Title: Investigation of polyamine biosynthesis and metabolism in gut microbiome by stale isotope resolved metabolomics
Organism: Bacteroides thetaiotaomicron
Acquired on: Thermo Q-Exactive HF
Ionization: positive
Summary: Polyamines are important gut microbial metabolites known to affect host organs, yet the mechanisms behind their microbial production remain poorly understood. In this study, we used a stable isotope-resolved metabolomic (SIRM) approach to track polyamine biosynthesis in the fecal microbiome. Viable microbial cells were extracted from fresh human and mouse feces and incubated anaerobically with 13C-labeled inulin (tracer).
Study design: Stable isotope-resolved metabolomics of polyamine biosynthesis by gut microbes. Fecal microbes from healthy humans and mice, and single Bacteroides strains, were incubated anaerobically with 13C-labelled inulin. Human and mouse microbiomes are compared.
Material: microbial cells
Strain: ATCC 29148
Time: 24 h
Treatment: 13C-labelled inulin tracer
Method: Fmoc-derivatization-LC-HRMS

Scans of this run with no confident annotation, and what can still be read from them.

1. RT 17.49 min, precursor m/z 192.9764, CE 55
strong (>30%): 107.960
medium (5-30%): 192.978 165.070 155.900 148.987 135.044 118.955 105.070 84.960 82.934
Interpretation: Reads as inorganic or metal-containing ion. A better scan would help confirm this.

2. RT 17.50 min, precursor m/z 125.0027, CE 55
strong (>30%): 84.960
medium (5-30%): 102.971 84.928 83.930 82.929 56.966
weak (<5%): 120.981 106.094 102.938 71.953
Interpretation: Reads as inorganic or metal-containing ion.

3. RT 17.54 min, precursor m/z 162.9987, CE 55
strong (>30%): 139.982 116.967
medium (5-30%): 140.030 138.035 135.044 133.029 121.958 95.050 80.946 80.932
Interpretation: No confident match or formula. The spectrum may be mixed.
